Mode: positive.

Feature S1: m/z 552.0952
[[103.0521,0.093];[110.0700,0.080];[129.1017,0.081];[130.0883,0.095];[132.0786,0.087];[138.0583,0.156];[213.0781,0.081];[262.1118,0.081];[302.1658,0.071];[325.1334,0.082];[342.0962,0.080] [C18H16NO6+];[348.0859,1.000] [C20H14NO5+];[349.0865,0.247];[374.0643,0.300];[375.0704,0.071];[380.0895,0.090];[390.0438,0.434] [C21H12NO5S+];[391.0463,0.139];[392.0742,0.228] [C25H14NO2S+];[408.0499,0.142];[409.0581,0.094] [C18H17O9S+];[552.0956,0.138] [C27H22NO10S+ precursor]]
Which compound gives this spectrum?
Best ion formula, uncertain: C27H22NO10S+. Estimated probability 0.52. Eluted at 3.5 min.

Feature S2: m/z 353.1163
[[87.0263,0.064] [C4H7S+];[91.0546,0.185] [C7H7+];[100.0416,0.079];[114.0369,0.318] [C5H8NS+];[128.0531,1.000] [C6H10NS+];[129.0545,0.061];[130.0491,0.056] [C5H8NO3+];[136.0760,0.149] [C8H10NO+];[143.0634,0.060] [C6H11N2S+];[146.0647,0.103];[160.0430,0.482] [C6H10NO2S+];[164.0528,0.038];[172.0446,0.045];[174.0588,0.476] [C7H12NO2S+];[175.0619,0.035];[177.1027,0.062] [C10H13N2O+];[189.0672,0.047];[203.0814,0.057] [C11H11N2O2+];[217.0649,0.152] [C8H13N2O3S+];[220.0412,0.128];[263.1232,0.093];[309.1254,0.040] [C15H21N2O3S+ (CO2 lost)]]
Best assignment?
[M+H]+ of C16H20N2O5S; best candidate, uncertain: Benzylpenicilloic acid, CC1(C)SC(C(NC(=O)Cc2ccccc2)C(=O)O)NC1C(=O)O. Estimated probability 0.67. Eluted at 3.3 min.
Candidates for C16H20N2O5S [M+H]+, with the chance of each: Benzylpenicilloic acid, CC1(C)SC(C(NC(=O)Cc2ccccc2)C(=O)O)NC1C(=O)O (67%); CC1(C)C(C(=O)O)N2C(=O)C(NC(=O)Cc3ccccc3)C2[SH]1O (7%); something else (26%)

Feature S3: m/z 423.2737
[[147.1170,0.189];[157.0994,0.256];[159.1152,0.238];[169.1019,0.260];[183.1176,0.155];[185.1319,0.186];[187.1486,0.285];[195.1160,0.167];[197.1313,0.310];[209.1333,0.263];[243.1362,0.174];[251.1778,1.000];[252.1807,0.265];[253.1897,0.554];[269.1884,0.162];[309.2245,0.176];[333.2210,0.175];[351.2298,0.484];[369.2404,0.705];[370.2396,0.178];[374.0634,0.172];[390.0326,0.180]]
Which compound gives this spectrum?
Best ion formula, uncertain: C24H39O6+. Some main peaks are unassigned, so the spectrum may be mixed. Eluted at 3.6 min.

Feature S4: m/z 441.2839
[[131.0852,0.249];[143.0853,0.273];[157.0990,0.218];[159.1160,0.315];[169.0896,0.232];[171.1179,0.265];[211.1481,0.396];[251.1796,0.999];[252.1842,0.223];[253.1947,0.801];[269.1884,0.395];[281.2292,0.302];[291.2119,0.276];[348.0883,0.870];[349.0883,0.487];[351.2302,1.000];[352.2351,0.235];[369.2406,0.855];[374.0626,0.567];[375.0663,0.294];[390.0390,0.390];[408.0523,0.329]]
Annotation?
Likely formula C24H40O7 ([M+H]+, ion C24H41O7+). Some main peaks are unassigned, so the spectrum may be mixed. Eluted at 3.6 min.

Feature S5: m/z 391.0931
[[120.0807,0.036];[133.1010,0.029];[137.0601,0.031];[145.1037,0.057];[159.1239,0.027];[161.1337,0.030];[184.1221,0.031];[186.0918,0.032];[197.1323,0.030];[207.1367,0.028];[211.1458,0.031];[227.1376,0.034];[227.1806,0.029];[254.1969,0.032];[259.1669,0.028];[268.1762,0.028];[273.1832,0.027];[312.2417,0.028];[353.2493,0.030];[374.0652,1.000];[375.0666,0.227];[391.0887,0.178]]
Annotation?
Formula candidates: C16H20N2NaO6S+ (score 0.15, explains 48%). Eluted at 3.8 min.

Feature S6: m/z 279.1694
[[93.0705,0.037];[103.0535,0.081] [C8H7+];[104.0582,0.036];[120.0808,1.000] [C8H10N+];[121.0839,0.112];[123.0452,0.034];[137.0440,0.032];[150.0594,0.040];[151.0055,0.033];[169.1100,0.044];[188.0096,0.044];[189.0459,0.032];[206.1135,0.059];[213.0729,0.032];[218.1111,0.040];[219.0812,0.040];[234.0762,0.043];[235.0394,0.041];[243.0944,0.033];[246.1232,0.035];[259.0879,0.037];[261.1918,0.032]]
Annotation?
Tentatively Phenylalanylisoleucine, CCC(C)C(NC(=O)C(N)Cc1ccccc1)C(=O)O or a related isomer (C15H22N2O3, [M+H]+). Estimated probability 0.59. Eluted at 3.6 min.
Candidates for C15H22N2O3 [M+H]+, with the chance of each: H-Phe-Leu-OH, CC(C)CC(NC(=O)C(N)Cc1ccccc1)C(=O)O (8%); Phenylalanylisoleucine, CCC(C)C(NC(=O)C(N)Cc1ccccc1)C(=O)O (3%); something else (89%)

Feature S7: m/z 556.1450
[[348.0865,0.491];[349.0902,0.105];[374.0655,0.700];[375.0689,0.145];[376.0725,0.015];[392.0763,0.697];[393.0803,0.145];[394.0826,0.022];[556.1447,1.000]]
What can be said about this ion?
Formula candidates: C22H31NNaO12S+ (score 0.71, explains 98%). If right, neutral C22H31NO12S, [M+Na]+. If C22H31NNaO12S+: assigned ions: 392.0763 C16H19NNaO7S+, 374.0655 C16H17NNaO6S+, 348.0865 C15H19NNaO5S+. Eluted at 3.6 min.

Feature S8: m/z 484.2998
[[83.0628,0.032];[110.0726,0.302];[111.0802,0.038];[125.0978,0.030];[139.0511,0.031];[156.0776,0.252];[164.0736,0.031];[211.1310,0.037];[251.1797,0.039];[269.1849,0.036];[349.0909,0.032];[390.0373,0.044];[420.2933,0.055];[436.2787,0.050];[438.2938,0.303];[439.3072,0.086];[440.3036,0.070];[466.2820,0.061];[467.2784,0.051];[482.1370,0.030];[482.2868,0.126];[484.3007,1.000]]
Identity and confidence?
Mass differences fit CH2O2 to 438.2938. Fragments with one fitting formula: 111.0802 C7H11O+. Eluted at 3.8 min.

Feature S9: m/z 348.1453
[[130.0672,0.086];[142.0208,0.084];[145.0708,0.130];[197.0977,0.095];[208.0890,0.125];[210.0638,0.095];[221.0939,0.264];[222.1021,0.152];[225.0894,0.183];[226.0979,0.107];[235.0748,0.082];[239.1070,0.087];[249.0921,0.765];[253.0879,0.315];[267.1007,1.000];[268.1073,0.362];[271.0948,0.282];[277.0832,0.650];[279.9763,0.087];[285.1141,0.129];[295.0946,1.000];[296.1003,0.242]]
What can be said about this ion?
Best ion formula, uncertain: C18H22NO6+. This scan alone may not settle the call. Eluted at 3.7 min.

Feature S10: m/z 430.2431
[[84.0807,0.045] [C5H10N+ tetrahydropyridinium (piperidine type)];[102.0909,0.026];[115.0393,0.094] [C5H7O3+ from *C(=O)CCC(=O)OC];[123.1165,0.106] [C9H15+];[159.0650,0.320] [C7H11O4+ from *CCOC(=O)CCC(=O)OC];[160.0669,0.021];[176.0927,0.025];[216.1227,1.000] [C10H18NO4+];[217.1280,0.088];[242.1404,0.059];[303.0982,0.033];[348.0836,0.021];[430.2442,0.066] [C21H36NO8+ precursor]]
Identity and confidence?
[M+H]+ of C21H35NO8, probably COC(=O)CCC(=O)OCCN1C(C)(C)CC(OC(=O)CCC(=O)OC)CC1(C)C. Likely class: Carboxylic acids and derivatives. Estimated probability 0.76. Eluted at 3.4 min.
Candidates for C21H35NO8 [M+H]+, with the chance of each: COC(=O)CCC(=O)OCCN1C(C)(C)CC(OC(=O)CCC(=O)OC)CC1(C)C (76%); something else (24%)

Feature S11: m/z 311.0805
[[92.0502,0.104] [C6H6N+ from *c1ccc(N)cc1];[93.0575,0.021];[108.0450,0.425] [C6H6NO+];[110.0603,0.024];[127.0500,0.036];[141.0538,0.082] [C7H9O3+];[154.0603,0.112] [C6H8N3O2+ from *Nc1cc(OC)nc(OC)n1];[155.0690,0.060];[156.0115,0.208] [C6H6NO2S+ from *S(=O)(=O)c1ccc(N)cc1];[156.0767,1.000] [C6H10N3O2+ from *Nc1cc(OC)nc(OC)n1];[157.0482,0.025];[157.0796,0.078];[173.0581,0.154] [C9H7N3O+•];[218.0224,0.102] [C6H8N3O4S+ from *S(=O)(=O)Nc1cc(OC)nc(OC)n1];[230.0793,0.056];[245.1019,0.143];[311.0811,0.102] [C12H15N4O4S+ precursor]]
Which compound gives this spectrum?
[M+H]+ of C12H14N4O4S, probably Sulfadimethoxine, COc1cc(NS(=O)(=O)c2ccc(N)cc2)nc(OC)n1. Estimated probability 0.78. Eluted at 3.8 min.
Candidates for C12H14N4O4S [M+H]+, with the chance of each: Sulfadimethoxine, COc1cc(NS(=O)(=O)c2ccc(N)cc2)nc(OC)n1 (78%); sulphamoprine, COc1cc(OC)nc(NS(=O)(=O)c2ccc(N)cc2)n1 (9%); Sulfadoxine, COc1ncnc(NS(=O)(=O)c2ccc(N)cc2)c1OC (5%); something else (8%)

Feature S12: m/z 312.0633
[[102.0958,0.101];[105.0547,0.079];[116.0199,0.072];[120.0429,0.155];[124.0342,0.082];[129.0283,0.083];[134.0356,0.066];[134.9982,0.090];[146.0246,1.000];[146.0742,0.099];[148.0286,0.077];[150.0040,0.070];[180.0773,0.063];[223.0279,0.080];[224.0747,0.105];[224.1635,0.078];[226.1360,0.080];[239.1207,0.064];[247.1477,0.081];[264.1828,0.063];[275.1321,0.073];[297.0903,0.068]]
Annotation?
Fragments with one fitting formula: 105.0547 C4H9O3+. Eluted at 3.5 min.

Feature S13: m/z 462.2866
[[79.0507,0.068];[104.0535,0.411] [C4H10NS+];[105.0679,0.065];[110.0738,0.064];[120.0789,0.102];[126.0932,0.087];[128.0384,0.064];[133.0329,0.489];[150.0575,1.000] [C5H12NO2S+];[156.0780,0.087];[158.0828,0.076];[161.0927,0.068];[162.1827,0.066];[175.1082,0.095];[180.0991,0.076];[305.1438,0.082];[309.0990,0.099];[313.2102,0.072];[321.1835,0.072];[336.0913,0.072];[443.3705,0.070];[459.1196,0.086]]
Annotation?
Best ion formula, uncertain: C23H44NO6S+. This scan alone may not settle the call. Estimated probability 0.78. Eluted at 3.9 min.

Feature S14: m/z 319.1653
[[106.0654,0.093] [C7H8N+];[107.0684,0.023];[124.0729,0.032];[126.0941,0.036];[132.0809,0.062] [C9H10N+];[134.0594,0.232] [C8H8NO+];[135.0659,0.106] [C5H11O4+];[136.0745,0.047];[138.0897,0.037];[148.0755,1.000] [C9H10NO+];[149.0799,0.159];[150.0872,0.043];[166.0865,0.494] [C9H12NO2+];[167.0934,0.051];[176.0707,0.101] [C10H10NO2+];[177.0774,0.034];[194.0811,0.673] [C10H12NO3+];[195.0854,0.073];[231.1477,0.035];[259.1413,0.052]]
Best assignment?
Likely formula C17H22N2O4 ([M+H]+, ion C17H23N2O4+). Estimated probability 0.87. Eluted at 3.8 min.

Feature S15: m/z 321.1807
[[82.0765,0.062];[84.9378,0.070];[108.0817,0.872] [C7H10N+];[109.1032,0.073];[122.0988,0.114];[126.0907,0.322] [C7H12NO+];[132.0805,0.090] [C9H10N+];[134.0947,0.088];[136.0756,0.797] [C8H10NO+];[137.0829,0.074];[150.0931,1.000];[151.0941,0.113];[162.9731,0.066];[168.1033,0.576];[178.0855,0.450] [C10H12NO2+];[196.0975,0.319] [C10H14NO3+];[200.1403,0.078];[233.1700,0.097];[261.1626,0.085];[285.1625,0.123];[286.2532,0.071];[305.2673,0.082]]
Annotation?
Likely formula C17H24N2O4 ([M+H]+, ion C17H25N2O4+). This scan alone may not settle the call. Estimated probability 0.79. Eluted at 4.0 min.

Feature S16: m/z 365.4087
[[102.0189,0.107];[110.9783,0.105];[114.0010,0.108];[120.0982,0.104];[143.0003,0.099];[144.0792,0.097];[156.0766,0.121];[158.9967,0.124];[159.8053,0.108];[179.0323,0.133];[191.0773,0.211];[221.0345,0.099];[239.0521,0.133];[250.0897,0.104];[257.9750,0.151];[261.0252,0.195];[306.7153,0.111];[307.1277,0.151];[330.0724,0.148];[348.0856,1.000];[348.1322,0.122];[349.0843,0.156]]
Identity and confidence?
Fragments with one fitting formula: 156.0766 C6H10N3O2+, 102.0189 C3H4NO3+. Eluted at 3.4 min.

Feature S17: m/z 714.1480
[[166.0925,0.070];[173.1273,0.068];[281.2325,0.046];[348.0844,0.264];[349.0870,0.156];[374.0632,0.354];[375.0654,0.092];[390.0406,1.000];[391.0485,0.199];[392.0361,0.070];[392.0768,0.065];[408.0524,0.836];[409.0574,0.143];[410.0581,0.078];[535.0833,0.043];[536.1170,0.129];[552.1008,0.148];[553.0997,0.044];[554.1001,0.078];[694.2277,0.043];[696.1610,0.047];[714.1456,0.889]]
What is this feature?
Formula candidates: C27H33NNaO20+ (score 0.22, explains 90%). Eluted at 3.6 min.

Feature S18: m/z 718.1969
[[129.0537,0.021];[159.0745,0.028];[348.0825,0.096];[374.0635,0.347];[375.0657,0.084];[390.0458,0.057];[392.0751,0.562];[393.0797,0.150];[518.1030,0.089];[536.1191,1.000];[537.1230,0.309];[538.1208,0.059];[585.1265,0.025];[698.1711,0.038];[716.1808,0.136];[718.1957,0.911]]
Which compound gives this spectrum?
Formula candidates: C33H36NO17+ (score 0.90, explains 89%). If C33H36NO17+: fragment formulas: 536.1191 C27H22NO11+, 392.0751 C21H14NO7+, 390.0458 C17H12NO10+. Eluted at 3.4 min.

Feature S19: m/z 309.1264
[[87.0307,0.060];[91.0542,0.288] [C7H7+ benzyl/tropylium];[100.0407,0.139];[102.0350,0.061];[102.0485,0.057];[107.0845,0.058] [C8H11+];[112.1032,0.055];[120.0808,0.065] [C8H10N+];[128.0521,1.000] [C6H10NS+];[128.0804,0.077];[136.0784,0.163] [C5H14NOS+];[138.0959,0.156];[146.0621,0.103];[159.0910,0.066] [C10H11N2+];[164.0558,0.075];[174.0368,0.072] [C10H8NS+];[174.0600,0.564];[175.0642,0.055];[176.0527,0.079] [C10H10NS+];[263.1222,0.168] [C14H19N2OS+ (CH2O2 lost)];[264.1500,0.073];[309.1253,0.151] [C15H21N2O3S+ precursor]]
Which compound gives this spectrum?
[M+H]+ of C15H20N2O3S, probably benzylpenilloic acid, CC1(C)SC(CNC(=O)Cc2ccccc2)NC1C(=O)O. Estimated probability 0.75. Eluted at 3.3 min.
Candidates for C15H20N2O3S [M+H]+, with the chance of each: benzylpenilloic acid, CC1(C)SC(CNC(=O)Cc2ccccc2)NC1C(=O)O (75%); something else (25%)

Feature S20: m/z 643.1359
[[127.0871,0.058] [C6H11N2O+];[136.0747,0.099] [C8H10NO+];[150.0664,0.062] [C7H8N3O+];[213.1182,0.079];[214.1005,0.050] [C9H16N3OS+];[225.9990,0.051];[226.1496,0.054];[245.1045,0.085];[297.0713,0.073];[302.2092,0.064] [C15H24N7+];[333.0637,1.000];[333.1140,0.051];[334.0662,0.172];[335.0549,0.111];[381.1699,0.056];[390.0392,0.089];[401.2405,0.050];[483.2205,0.055];[565.3944,0.057];[602.0169,0.052];[626.2031,0.052];[638.7756,0.057]]
Identity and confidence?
Best ion formula, uncertain: C24H28N8NaO8S2+. This scan alone may not settle the call. Estimated probability 0.78. Eluted at 3.9 min.

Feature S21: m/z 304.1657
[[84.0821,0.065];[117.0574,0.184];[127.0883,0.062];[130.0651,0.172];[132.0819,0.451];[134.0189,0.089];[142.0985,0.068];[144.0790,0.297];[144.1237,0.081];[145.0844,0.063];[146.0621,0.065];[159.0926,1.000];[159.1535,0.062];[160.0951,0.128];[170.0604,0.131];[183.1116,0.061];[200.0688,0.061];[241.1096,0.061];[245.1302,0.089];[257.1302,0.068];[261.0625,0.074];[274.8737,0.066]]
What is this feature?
Best ion formula, uncertain: C16H22N3O3+. Eluted at 3.3 min.

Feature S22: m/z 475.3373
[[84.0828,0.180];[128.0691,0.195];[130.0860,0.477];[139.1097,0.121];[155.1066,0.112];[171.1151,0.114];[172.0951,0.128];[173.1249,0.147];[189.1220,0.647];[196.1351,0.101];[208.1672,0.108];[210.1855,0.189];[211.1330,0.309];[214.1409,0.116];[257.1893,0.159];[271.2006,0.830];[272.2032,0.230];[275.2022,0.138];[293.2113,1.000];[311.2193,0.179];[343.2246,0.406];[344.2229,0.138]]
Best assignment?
Fragments with one fitting formula: 155.1066 C9H15O2+, 130.0860 C6H12NO2+. Eluted at 3.9 min.

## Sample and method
Organism or sample type: Mus musculus
MS platform: impact
Study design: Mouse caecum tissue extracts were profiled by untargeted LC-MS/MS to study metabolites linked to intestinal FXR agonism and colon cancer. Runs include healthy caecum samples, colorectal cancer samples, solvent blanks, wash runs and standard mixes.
Health: healthy
Extract: methanol-water (1:1)
Material: caecum tissue
Method: C18 RP-UHPLC, Bruker Maxis Impact, positive ESI
Title: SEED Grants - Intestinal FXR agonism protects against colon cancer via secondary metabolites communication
